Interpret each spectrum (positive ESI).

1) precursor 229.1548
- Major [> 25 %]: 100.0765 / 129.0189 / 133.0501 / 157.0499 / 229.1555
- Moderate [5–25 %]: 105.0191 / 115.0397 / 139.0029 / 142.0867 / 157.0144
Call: Tentative composition C11H21N2O3+. This spectrum alone may not be enough to confirm it. Some main peaks are unassigned, so the spectrum may be mixed. It comes off at 2.2 min.

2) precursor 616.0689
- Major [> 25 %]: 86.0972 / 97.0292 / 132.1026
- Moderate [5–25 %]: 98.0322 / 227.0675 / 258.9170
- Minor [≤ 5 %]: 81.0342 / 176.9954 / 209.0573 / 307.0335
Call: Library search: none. Formula: undetermined. Fragments with one fitting formula: 97.0292 C5H5O2+, 86.0972 C5H12N+. Often a marker: 86.0972 (leucine or isoleucine immonium); isomers are possible. It comes off at 2.0 min.

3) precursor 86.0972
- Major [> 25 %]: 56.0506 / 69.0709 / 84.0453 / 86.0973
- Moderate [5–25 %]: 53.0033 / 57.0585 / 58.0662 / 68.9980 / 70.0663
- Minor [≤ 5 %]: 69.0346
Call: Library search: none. Formula: undetermined. Mass differences fit NH3 to 69.0709, C2H4 to 58.0662. Fragments with one fitting formula: 70.0663 C4H8N+, 69.0709 C5H9+, 58.0662 C3H8N+, 56.0506 C3H6N+. It comes off at 2.2 min.

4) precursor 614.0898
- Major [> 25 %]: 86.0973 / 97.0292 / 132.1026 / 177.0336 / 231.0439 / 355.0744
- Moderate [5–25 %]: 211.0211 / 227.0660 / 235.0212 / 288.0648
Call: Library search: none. Formula: undetermined. Fragments with one fitting formula: 97.0292 C5H5O2+, 86.0973 C5H12N+. Often a marker: 86.0973 (leucine or isoleucine immonium); isomers are possible. It comes off at 2.0 min.

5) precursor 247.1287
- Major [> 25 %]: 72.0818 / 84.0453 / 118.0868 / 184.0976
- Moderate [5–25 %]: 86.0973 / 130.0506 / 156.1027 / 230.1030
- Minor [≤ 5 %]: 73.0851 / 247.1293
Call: Likely gamma-glutamylvaline, CC(C)C(NC(=O)CCC(N)C(=O)O)C(=O)O (C10H18N2O5, [M+H]+). Class: Carboxylic acids and derivatives. Estimated probability 0.70. It comes off at 2.0 min.
Chance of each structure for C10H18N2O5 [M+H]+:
  gamma-glutamylvaline, CC(C)C(NC(=O)CCC(N)C(=O)O)C(=O)O, p=70%
  2-amino-5-[[(1S)-1-carboxybutyl]amino]-5-oxopentanoic acid, CCCC(NC(=O)CCC(N)C(=O)O)C(=O)O, p=4%
  other, p=26%
Peaks:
  72.0818 = C4H10N+ valine immonium
  84.0453 = C4H6NO+
  86.0973 = C5H12N+
  118.0868 = C5H12NO2+
  130.0506 = C5H8NO3+
  156.1027 = C8H14NO2+
  184.0976 = C9H14NO3+
  230.1030 = C10H16NO5+
  247.1293 = precursor

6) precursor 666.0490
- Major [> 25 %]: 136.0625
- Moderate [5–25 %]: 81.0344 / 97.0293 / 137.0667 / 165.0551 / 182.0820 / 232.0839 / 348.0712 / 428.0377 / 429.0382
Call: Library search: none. Formula: undetermined. Fragments with one fitting formula: 97.0293 C5H5O2+, 81.0344 C5H5O+. It comes off at 2.0 min.

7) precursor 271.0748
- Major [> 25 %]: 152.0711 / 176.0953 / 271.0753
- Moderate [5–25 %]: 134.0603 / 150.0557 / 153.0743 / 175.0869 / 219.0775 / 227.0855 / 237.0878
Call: Tentatively Cc1ncc(CO)c(C2NC(C(=O)O)CS2)c1O (C11H14N2O4S, [M+H]+). Class: Carboxylic acids and derivatives. Estimated probability 0.55. It comes off at 2.3 min.
Chance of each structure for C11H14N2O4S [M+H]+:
  Cc1ncc(CO)c(C2NC(C(=O)O)CS2)c1O, p=55%
  Cc1ncc(CO)c(C=NC(CS)C(=O)O)c1O (in silico), p=7%
  other, p=38%
Peaks:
  134.0603 = C8H8NO+
  150.0557 = C8H8NO2+
  152.0711 = C8H10NO2+
  175.0869 = C10H11N2O+
  176.0953 = C10H12N2O+•
  219.0775 = C11H11N2O3+
  227.0855 = C10H15N2O2S+
  237.0878 = C11H13N2O4+
  271.0753 = precursor

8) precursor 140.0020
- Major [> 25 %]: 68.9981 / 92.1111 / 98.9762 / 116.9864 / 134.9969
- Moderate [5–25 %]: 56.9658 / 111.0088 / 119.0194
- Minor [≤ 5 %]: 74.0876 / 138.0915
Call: Tentative composition C2H6NO4S+. This spectrum alone may not be enough to confirm it. Some main peaks are unassigned, so the spectrum may be mixed. It comes off at 2.1 min.

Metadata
Organism: Homo sapiens
Acquired on: Q Exactive
Sample: material: cultured cells
Dataset: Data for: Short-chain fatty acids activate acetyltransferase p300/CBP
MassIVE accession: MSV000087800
